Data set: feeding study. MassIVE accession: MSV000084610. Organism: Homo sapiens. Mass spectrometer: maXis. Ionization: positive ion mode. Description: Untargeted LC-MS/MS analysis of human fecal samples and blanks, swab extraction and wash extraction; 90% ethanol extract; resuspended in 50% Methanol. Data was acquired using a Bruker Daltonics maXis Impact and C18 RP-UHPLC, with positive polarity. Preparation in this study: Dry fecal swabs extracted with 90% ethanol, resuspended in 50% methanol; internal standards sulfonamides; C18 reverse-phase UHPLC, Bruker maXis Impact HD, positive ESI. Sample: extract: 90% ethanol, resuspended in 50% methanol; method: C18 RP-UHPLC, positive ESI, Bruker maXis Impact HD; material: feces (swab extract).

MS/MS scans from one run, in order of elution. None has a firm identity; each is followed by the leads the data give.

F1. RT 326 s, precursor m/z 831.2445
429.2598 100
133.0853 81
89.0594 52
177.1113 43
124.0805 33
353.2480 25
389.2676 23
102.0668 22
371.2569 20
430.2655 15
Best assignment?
Fragments with one fitting formula: 89.0594 C4H9O2+.

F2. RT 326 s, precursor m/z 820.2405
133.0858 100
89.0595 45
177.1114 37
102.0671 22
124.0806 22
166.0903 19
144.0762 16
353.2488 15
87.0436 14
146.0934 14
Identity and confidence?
Fragments with one fitting formula: 89.0595 C4H9O2+, 87.0436 C4H7O2+.

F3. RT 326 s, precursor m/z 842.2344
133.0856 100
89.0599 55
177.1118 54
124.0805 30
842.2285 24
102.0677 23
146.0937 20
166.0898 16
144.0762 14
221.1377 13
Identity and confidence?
Fragments with one fitting formula: 89.0599 C4H9O2+.

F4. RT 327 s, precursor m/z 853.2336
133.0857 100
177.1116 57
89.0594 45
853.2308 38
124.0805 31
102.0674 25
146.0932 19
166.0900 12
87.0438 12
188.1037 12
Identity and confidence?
Fragments with one fitting formula: 89.0594 C4H9O2+, 87.0438 C4H7O2+.

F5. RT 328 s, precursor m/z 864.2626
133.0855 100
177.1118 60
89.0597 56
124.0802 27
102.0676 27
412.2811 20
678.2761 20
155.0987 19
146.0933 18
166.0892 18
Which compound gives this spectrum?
Fragments with one fitting formula: 89.0597 C4H9O2+.

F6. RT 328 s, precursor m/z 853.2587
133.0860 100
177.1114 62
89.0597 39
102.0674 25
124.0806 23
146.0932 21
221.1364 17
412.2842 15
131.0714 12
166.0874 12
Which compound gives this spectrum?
Fragments with one fitting formula: 89.0597 C4H9O2+.

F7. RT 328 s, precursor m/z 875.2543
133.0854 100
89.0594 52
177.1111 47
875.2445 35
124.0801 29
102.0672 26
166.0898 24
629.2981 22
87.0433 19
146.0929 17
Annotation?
Fragments with one fitting formula: 89.0594 C4H9O2+, 87.0433 C4H7O2+.

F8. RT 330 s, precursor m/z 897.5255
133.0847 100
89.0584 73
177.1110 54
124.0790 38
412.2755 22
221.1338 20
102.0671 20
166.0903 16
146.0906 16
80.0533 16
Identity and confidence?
Fragments with one fitting formula: 89.0584 C4H9O2+.

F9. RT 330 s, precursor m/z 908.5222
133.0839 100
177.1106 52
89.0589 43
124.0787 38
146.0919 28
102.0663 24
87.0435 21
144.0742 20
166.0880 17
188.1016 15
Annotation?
Fragments with one fitting formula: 89.0589 C4H9O2+, 87.0435 C4H7O2+.

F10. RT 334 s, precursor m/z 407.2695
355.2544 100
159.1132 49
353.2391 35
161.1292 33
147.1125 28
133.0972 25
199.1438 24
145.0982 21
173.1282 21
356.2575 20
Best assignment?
Precursor loses 3 H2O to 353.2391.

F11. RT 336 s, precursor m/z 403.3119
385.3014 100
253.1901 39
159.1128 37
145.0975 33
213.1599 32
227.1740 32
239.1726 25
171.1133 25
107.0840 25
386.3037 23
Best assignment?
Precursor loses H2O to 385.3014.

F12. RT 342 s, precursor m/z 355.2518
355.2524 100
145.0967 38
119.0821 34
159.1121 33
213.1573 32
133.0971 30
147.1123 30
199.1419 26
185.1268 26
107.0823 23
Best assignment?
Tentative formulas, best first: C19H36N2O2P+ 0.63. The first would be C19H35N2O2P as [M+H]+.

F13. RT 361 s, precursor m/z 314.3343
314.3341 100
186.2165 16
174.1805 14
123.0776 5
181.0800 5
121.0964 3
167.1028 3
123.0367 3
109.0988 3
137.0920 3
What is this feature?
No confident match or formula.

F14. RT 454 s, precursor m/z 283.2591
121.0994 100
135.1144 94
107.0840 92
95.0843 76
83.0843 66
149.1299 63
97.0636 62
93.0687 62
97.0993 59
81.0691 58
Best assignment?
Fragments with one fitting formula: 83.0843 C6H11+.

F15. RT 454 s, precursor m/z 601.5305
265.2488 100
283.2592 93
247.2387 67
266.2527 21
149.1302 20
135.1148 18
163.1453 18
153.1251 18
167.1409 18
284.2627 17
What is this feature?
Unknown.

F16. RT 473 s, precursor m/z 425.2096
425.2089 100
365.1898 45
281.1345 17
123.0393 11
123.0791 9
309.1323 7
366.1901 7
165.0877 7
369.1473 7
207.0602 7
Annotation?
Precursor loses C4H8 to 369.1473, C2H4O2 to 365.1898.

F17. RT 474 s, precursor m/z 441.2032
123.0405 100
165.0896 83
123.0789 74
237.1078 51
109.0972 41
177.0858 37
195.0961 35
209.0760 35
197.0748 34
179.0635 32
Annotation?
Not annotated.

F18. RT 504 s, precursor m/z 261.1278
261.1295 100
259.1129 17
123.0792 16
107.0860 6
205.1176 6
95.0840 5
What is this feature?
Ion formula probably C19H17O+. A better scan would help confirm this.
Peak formulas, by exact mass: 95.0840 C7H11+; 107.0860 C8H11+; 261.1295 C19H17O+ precursor

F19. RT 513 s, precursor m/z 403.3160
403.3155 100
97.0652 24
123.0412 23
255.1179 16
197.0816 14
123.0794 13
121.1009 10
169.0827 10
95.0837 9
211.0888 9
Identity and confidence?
No annotation.

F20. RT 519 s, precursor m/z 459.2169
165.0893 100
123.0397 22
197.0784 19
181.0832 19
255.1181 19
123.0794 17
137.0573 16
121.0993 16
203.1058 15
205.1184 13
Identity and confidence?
Likely magnesium adduct ion: MgC16H38N3O8Cl+. A better scan would help confirm this.

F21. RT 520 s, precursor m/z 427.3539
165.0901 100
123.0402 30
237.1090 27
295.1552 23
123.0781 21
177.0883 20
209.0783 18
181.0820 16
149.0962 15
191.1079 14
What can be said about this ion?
Ion formula probably C29H47O2+. A better scan would help confirm this. Some main peaks are unassigned, so the spectrum may be mixed.

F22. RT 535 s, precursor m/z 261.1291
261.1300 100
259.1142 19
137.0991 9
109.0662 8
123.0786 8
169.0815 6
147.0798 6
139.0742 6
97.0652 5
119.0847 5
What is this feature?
Fragments with one fitting formula: 109.0662 C7H9O+.

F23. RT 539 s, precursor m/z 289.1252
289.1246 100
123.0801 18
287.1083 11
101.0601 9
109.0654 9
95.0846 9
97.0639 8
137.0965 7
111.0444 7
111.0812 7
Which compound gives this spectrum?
Tentative formulas, best first: C11H22NaO7+ 0.12.

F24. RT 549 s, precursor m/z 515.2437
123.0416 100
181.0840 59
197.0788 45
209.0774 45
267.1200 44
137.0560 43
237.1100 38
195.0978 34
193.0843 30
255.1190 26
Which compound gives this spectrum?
No annotation.

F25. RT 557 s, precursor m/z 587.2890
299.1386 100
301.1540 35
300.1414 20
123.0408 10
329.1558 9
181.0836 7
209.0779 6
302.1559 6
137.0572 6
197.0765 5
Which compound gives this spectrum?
Ion formula probably C33H39N4O6+.
Peak formulas, by exact mass: 123.0408 C2H7N2O4+; 137.0572 C3H9N2O4+; 181.0836 C5H13N2O5+; 197.0765 C5H13N2O6+; 209.0779 C6H13N2O6+; 299.1386 C17H19N2O3+; 301.1540 C17H21N2O3+; 329.1558 C23H21O2+
Possible structures for C33H38N4O6 [M+H]+ (probability): C=CC1=C(C)C(=O)NC1=Cc1[nH]c(Cc2[nH]c(CC3=NC(=O)C(CC)=C3C)c(C)c2CCC(=O)O)c(CCC(=O)O)c1C (0.42); not listed (0.58)

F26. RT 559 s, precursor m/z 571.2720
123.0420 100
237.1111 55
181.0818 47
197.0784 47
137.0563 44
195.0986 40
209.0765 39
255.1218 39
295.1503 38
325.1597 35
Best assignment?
Tentative formulas, best first: C26H44NaO12+ 0.12.

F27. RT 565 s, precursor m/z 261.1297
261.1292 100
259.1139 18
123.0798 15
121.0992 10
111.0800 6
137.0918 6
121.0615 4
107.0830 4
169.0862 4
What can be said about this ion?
Ion formula probably C19H17O+. A better scan would help confirm this.

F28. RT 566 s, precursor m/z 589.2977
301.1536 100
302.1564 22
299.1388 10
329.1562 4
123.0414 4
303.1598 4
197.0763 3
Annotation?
Ion formula probably C33H41N4O6+. A better scan would help confirm this.
Peak formulas, by exact mass: 299.1388 C17H19N2O3+
Possible structures for C33H40N4O6 [M+H]+ (probability): CCC1=C(C)C(=Cc2[nH]c(Cc3[nH]c(C=C4NC(=O)C(CC)=C4C)c(C)c3CCC(=O)O)c(CCC(=O)O)c2C)NC1=O (0.16); CCC1=C(C)C(=Cc2[nH]c(Cc3[nH]c(C=C4NC(=O)C(C)=C4CC)c(C)c3CCC(=O)O)c(CCC(=O)O)c2C)NC1=O (0.12); CCC1=C(C)C(=O)N=C1Cc1[nH]c(Cc2[nH]c(CC3=NC(=O)C(C)=C3CC)c(C)c2CCC(=O)O)c(CCC(=O)O)c1C (0.04); not listed (0.68)

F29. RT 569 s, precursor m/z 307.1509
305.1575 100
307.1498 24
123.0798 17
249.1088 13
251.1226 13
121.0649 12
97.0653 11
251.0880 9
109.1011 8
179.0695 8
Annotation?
Unassigned.

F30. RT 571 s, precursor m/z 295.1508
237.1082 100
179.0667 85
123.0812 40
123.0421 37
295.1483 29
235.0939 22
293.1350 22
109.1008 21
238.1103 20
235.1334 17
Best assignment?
Unassigned.

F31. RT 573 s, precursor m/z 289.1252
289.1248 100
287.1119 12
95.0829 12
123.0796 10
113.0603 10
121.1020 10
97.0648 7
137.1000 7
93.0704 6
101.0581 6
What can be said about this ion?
Fragments with one fitting formula: 121.1020 C9H13+, 93.0704 C7H9+. Tentative formulas, best first: C11H22NaO7+ 0.18.

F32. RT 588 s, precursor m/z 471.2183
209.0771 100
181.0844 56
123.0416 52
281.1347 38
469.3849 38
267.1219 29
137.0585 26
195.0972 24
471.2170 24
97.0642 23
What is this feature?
Not annotated.

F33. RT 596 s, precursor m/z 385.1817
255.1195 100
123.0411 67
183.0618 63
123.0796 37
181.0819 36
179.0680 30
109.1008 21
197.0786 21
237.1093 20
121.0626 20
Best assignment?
No confident match or formula.

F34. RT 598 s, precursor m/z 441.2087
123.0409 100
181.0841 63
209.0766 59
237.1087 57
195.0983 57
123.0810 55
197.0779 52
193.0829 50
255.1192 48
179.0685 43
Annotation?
Ion formula probably C20H34NaO9+. A better scan would help confirm this.
Peak formulas, by exact mass: 123.0409 C5H8NaO2+; 179.0685 C8H12NaO3+; 193.0829 C9H14NaO3+; 195.0983 C9H16NaO3+; 197.0779 C8H14NaO4+; 209.0766 C9H14NaO4+; 237.1087 C11H18NaO4+; 255.1192 C11H20NaO5+
